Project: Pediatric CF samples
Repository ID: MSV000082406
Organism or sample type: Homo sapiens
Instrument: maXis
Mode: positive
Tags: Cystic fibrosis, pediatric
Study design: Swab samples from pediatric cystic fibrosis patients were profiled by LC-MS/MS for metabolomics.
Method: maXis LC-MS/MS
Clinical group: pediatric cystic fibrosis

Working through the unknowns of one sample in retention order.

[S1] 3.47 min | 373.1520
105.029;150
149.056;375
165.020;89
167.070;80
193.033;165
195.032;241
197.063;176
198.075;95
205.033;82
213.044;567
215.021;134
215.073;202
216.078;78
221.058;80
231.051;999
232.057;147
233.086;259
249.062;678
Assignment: Reads as metal adduct ion. A better scan would help confirm this.

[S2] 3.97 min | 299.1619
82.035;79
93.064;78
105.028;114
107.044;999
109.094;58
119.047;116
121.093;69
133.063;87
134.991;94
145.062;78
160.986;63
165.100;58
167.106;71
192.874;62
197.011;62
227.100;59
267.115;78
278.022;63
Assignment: Tentative composition C19H23O3+. This ion alone may not settle the call. Much of the strong signal is not assigned to this ion.

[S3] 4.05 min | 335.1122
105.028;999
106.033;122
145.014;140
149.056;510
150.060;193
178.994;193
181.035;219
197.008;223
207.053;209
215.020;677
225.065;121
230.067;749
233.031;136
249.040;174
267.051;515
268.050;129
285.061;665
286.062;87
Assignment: Reads as metal adduct ion.

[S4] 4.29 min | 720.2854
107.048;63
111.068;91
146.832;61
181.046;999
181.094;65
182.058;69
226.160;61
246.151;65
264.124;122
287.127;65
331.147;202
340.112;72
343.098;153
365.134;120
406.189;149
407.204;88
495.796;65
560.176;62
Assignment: Tentative composition C35H46NO15+. A better scan would help confirm this. Much of the strong signal is not assigned to this ion.

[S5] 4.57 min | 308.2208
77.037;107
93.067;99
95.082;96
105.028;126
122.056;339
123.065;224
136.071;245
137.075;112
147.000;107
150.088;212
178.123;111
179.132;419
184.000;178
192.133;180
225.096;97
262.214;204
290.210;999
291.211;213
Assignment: Neutral losses: H2O to 290.210, CH2O2 to 262.214. Composition C18H30NO3+; not identified further.

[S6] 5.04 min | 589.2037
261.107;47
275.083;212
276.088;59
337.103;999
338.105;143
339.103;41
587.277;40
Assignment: No confident formula. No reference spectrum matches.

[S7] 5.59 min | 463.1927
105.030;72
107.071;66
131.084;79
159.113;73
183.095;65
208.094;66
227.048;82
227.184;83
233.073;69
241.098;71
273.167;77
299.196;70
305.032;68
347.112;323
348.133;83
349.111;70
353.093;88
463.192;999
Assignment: Low-mass fragments fit 107.071 C4H11O3+. No confident formula. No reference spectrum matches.

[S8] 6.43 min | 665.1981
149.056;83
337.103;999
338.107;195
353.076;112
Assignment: Formula candidates: C26H37N2O18+ (score 0.12, explains 97%). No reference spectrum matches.
